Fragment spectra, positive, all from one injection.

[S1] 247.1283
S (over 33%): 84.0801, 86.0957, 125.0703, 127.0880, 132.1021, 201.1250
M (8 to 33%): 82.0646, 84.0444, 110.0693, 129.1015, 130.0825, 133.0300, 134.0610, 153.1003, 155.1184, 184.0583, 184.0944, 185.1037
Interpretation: Ion formula C10H19N2O5+; adduct and structure open. A better scan would help confirm this. Eluted at 46 s.

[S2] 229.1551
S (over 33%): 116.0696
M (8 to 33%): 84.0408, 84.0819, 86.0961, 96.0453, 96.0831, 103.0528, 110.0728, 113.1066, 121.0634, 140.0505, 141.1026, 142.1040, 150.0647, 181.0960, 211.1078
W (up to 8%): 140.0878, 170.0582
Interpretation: C11H21N2O3+; most likely C11H20N2O3 as [M+H]+. No structure assigned. Eluted at 47 s.
Peak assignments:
  86.0961: C5H12N+
  113.1066: C6H13N2+
  116.0696: C5H10NO2+
  141.1026: C7H13N2O+ (C4H8O2 lost)
  181.0960: C9H13N2O2+ (C2H8O lost)

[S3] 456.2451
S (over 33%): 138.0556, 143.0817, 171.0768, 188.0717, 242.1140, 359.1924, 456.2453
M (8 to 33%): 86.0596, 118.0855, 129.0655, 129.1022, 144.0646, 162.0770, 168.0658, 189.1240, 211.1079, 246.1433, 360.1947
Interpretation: Low-mass fragments fit 168.0658 C8H10NO3+, 144.0646 C6H10NO3+, 138.0556 C7H8NO2+, 129.1022 C6H13N2O+, 129.0655 C5H9N2O2+, 118.0855 C5H12NO2+, 86.0596 C4H8NO+. No confident formula. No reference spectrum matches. Eluted at 54 s.

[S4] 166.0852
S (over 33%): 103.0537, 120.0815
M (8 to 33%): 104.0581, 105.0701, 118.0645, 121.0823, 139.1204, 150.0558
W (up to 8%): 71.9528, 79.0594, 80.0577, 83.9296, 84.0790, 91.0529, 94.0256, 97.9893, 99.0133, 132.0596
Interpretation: Best ion formula, uncertain: C9H12NO2+. A better scan would help confirm this. Eluted at 64 s.
Peak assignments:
  103.0537: C8H7+ (CH5NO2 lost)
  105.0701: C8H9+ (CH3NO2 lost)
  118.0645: C8H8N+ (CH4O2 lost)
  120.0815: C8H10N+ (CH2O2 lost)

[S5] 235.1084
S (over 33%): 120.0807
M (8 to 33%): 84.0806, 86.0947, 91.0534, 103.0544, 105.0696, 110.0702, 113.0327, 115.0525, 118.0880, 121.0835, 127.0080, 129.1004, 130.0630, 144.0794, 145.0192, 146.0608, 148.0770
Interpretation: C12H15N2O3+; most likely C12H14N2O3 as [M+H]+. No structure assigned. Eluted at 64 s.
Peak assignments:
  84.0806: C5H10N+
  91.0534: C7H7+
  103.0544: C8H7+
  105.0696: C8H9+
  120.0807: C8H10N+

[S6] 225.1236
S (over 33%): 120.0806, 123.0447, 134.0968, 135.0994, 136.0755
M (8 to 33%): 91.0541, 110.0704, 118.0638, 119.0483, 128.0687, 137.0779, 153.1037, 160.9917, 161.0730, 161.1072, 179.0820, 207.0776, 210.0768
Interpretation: Best ion formula, uncertain: C11H17N2O3+. Eluted at 71 s.
Peak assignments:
  91.0541: C7H7+
  119.0483: C8H7O+
  120.0806: C8H10N+
  123.0447: C7H7O2+
  134.0968: C9H12N+ (C2H5NO3 lost)
  136.0755: C8H10NO+ (C3H7NO2 lost)
  161.1072: C10H13N2+ (CH2O2 + H2O lost)
  179.0820: C9H11N2O2+ (C2H6O lost)

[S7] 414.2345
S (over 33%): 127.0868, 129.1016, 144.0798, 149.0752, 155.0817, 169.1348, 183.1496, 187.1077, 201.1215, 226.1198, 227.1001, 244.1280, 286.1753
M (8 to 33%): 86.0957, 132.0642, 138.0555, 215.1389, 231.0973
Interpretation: Low-mass fragments fit 144.0798 C10H10N+, 138.0555 C7H8NO2+, 127.0868 C6H11N2O+, 86.0957 C5H12N+. Often a marker: 86.0957 (leucine or isoleucine immonium); isomers are possible. No confident formula. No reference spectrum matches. Eluted at 74 s.

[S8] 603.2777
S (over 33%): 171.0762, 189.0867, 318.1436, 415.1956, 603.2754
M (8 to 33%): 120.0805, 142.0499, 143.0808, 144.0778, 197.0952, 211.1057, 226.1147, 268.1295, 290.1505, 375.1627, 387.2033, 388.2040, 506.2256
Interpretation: Low-mass fragments fit 143.0808 C6H11N2O2+, 142.0499 C6H8NO3+, 120.0805 C8H10N+. Often a marker: 120.0805 (phenylalanine immonium); isomers are possible. No confident formula. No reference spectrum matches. Eluted at 77 s.

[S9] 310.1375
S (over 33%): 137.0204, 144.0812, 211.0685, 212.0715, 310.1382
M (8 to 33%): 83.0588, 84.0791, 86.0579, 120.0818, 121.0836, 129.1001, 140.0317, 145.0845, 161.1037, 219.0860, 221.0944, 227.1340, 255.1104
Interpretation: Best ion formula, uncertain: C12H21N3NaO5+. The call may need more than this one scan. Eluted at 77 s.
Peak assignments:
  83.0588: C2H8N2Na+
  137.0204: C5H6NaO3+
  140.0317: C4H7NNaO3+
  144.0812: C10H10N+
  161.1037: C8H14N2Na+
  211.0685: C7H12N2NaO4+ (C5H9NO lost)
  219.0860: C10H14NNaO3+•
  255.1104: C12H17NO5+•
  310.1382: precursor

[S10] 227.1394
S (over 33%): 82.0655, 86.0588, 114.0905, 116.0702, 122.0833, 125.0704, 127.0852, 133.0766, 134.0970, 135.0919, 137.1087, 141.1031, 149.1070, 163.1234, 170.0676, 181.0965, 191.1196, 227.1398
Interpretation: C11H19N2O3+; most likely C11H18N2O3 as [M+H]+. No structure assigned. A better scan would help confirm this. Eluted at 78 s.
Peak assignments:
  82.0655: C5H8N+
  114.0905: C6H12NO+
  116.0702: C5H10NO2+
  122.0833: C7H10N2+•
  125.0704: C6H9N2O+
  133.0766: C8H9N2+ (C3H10O3 lost)
  134.0970: C9H12N+ (C2H7NO3 lost)
  135.0919: C8H11N2+ (C3H8O3 lost)
  149.1070: C9H13N2+ (C2H6O3 lost)
  163.1234: C10H15N2+ (CH2O2 + H2O lost)
  170.0676: C7H10N2O3+•
  181.0965: C9H13N2O2+ (C2H6O lost)
  227.1398: precursor

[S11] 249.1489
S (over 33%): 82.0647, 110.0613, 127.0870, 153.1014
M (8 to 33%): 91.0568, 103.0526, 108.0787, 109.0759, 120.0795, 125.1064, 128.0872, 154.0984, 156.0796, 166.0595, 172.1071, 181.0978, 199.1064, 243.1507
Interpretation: Low-mass fragments fit 127.0870 C6H11N2O+, 82.0647 C5H8N+. No confident formula. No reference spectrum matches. Eluted at 80 s.

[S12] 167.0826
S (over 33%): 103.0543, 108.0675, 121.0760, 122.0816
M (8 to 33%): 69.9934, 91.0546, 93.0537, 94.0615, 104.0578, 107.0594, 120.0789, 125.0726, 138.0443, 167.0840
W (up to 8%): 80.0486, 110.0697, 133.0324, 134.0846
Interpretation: C8H11N2O2+; most likely C8H10N2O2 as [M+H]+. No structure assigned. A better scan would help confirm this. Eluted at 82 s.
Peak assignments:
  80.0486: C5H6N+ (C3H5NO2 lost)
  91.0546: C7H7+ (CH4N2O2 lost)
  107.0594: C6H7N2+ (C2H4O2 lost)
  108.0675: C6H8N2+•
  121.0760: C7H9N2+ (CH2O2 lost)

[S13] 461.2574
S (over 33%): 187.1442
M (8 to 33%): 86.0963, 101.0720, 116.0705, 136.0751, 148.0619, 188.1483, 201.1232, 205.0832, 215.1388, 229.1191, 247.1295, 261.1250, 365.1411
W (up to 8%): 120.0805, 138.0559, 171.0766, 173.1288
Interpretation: Low-mass fragments fit 120.0805 C8H10N+, 116.0705 C5H10NO2+, 86.0963 C5H12N+. No confident formula. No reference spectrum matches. Eluted at 84 s.

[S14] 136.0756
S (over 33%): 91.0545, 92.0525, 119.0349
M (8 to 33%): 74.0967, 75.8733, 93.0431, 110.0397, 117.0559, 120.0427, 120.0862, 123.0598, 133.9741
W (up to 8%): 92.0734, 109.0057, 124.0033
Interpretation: Ion formula C8H10NO+; adduct and structure open. Some main peaks are unassigned, so the spectrum may be mixed. Eluted at 100 s.

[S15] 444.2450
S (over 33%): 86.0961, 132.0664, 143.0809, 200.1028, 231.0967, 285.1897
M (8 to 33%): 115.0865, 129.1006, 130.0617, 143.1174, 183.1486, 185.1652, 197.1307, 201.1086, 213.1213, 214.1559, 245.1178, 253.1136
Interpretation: Low-mass fragments fit 143.0809 C6H11N2O2+, 115.0865 C5H11N2O+, 86.0961 C5H12N+. Often a marker: 86.0961 (leucine or isoleucine immonium); isomers are possible. No confident formula. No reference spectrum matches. Eluted at 101 s.

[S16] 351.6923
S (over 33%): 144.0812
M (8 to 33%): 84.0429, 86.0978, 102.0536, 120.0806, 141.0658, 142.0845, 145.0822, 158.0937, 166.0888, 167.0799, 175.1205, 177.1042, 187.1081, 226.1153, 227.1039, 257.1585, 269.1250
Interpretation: Low-mass fragments fit 144.0812 C10H10N+, 120.0806 C8H10N+. Often a marker: 120.0806 (phenylalanine immonium); isomers are possible. No confident formula. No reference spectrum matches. Eluted at 105 s.

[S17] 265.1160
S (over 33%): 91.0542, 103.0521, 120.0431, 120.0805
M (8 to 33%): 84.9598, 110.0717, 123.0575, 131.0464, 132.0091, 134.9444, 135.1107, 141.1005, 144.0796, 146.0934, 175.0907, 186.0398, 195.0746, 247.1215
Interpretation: Low-mass fragments fit 120.0805 C8H10N+, 91.0542 C7H7+. Often a marker: 120.0805 (phenylalanine immonium), 91.0542 (benzyl or tropylium); isomers are possible. No confident formula. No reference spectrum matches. Eluted at 114 s.

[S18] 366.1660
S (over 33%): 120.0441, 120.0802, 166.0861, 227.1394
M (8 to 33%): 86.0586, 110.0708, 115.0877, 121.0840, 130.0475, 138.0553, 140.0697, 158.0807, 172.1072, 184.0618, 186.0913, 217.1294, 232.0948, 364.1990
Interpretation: Low-mass fragments fit 172.1072 C7H14N3O2+, 138.0553 C7H8NO2+, 120.0802 C8H10N+, 110.0708 C5H8N3+. Often a marker: 120.0802 (phenylalanine immonium), 110.0708 (histidine immonium); isomers are possible. Formula candidates: C17H24N3O6+ (score 0.35, explains 83%). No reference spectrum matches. Eluted at 120 s.

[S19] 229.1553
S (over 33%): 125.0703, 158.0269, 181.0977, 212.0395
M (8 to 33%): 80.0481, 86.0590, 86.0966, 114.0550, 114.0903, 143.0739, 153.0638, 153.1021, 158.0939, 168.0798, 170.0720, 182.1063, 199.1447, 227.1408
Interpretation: Best ion formula, uncertain: C11H21N2O3+. The call may need more than this one scan. Eluted at 123 s.
Peak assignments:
  86.0590: C4H8NO+
  86.0966: C5H12N+
  114.0550: C5H8NO2+
  114.0903: C6H12NO+
  125.0703: C6H9N2O+
  153.1021: C8H13N2O+ (C3H8O2 lost)
  181.0977: C9H13N2O2+ (C2H8O lost)
  199.1447: C10H19N2O2+ (CH2O lost)

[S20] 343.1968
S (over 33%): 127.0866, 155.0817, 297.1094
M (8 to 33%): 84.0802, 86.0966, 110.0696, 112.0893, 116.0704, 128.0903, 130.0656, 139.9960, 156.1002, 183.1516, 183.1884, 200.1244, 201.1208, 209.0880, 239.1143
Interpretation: Best ion formula, uncertain: C15H27N4O5+. A better scan would help confirm this. Eluted at 123 s.

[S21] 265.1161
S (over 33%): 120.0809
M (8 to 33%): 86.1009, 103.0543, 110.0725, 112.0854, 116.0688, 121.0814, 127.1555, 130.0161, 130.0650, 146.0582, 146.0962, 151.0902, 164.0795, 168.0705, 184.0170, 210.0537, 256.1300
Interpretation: Best ion formula, uncertain: C11H18N2NaO4+. This ion alone may not settle the call. Eluted at 124 s.

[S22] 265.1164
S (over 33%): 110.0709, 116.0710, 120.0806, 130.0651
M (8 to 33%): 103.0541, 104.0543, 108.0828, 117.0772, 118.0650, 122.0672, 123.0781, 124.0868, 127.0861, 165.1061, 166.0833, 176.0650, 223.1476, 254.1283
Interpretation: Best ion formula, uncertain: C11H18N2NaO4+. This ion alone may not settle the call. Eluted at 125 s.
Peak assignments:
  103.0541: C8H7+
  116.0710: C5H10NO2+
  118.0650: C8H8N+
  120.0806: C8H10N+
  123.0781: C6H12NaO+
  127.0861: C6H11N2O+
  130.0651: C9H8N+
  166.0833: C7H13NNaO2+ (C4H5NO2 lost)

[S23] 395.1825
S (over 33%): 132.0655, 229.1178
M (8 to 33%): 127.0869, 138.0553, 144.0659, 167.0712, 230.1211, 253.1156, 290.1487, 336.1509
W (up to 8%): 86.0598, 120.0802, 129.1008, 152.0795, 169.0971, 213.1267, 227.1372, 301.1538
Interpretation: Low-mass fragments fit 144.0659 C6H10NO3+, 138.0553 C7H8NO2+, 132.0655 C5H10NO3+, 127.0869 C6H11N2O+, 120.0802 C8H10N+, 86.0598 C4H8NO+. No confident formula. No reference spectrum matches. Eluted at 128 s.

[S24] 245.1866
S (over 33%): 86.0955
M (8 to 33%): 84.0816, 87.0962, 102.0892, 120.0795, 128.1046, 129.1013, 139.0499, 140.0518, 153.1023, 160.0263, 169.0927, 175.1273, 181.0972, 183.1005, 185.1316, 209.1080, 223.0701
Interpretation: Low-mass fragments fit 86.0955 C5H12N+, 84.0816 C5H10N+. Often a marker: 86.0955 (leucine or isoleucine immonium), 84.0816 (lysine or pipecolate immonium); isomers are possible. Formula candidates: C12H25N2O3+ (score 0.09, explains 26%). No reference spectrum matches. Eluted at 139 s.

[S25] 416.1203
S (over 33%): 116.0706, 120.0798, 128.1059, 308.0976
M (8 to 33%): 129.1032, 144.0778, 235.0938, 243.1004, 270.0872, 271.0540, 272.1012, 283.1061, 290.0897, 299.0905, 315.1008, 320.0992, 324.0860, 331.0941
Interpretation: Low-mass fragments fit 120.0798 C8H10N+, 116.0706 C5H10NO2+. Often a marker: 120.0798 (phenylalanine immonium); isomers are possible. No confident formula. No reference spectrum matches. Eluted at 250 s.

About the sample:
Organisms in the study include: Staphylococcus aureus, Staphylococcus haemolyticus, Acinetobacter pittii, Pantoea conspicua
Instrument: maXis
Extract: 50% methanol
Material: bacterial isolate extract
Method: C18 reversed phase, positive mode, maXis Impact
Title: Metabolome vs Metagenome Project
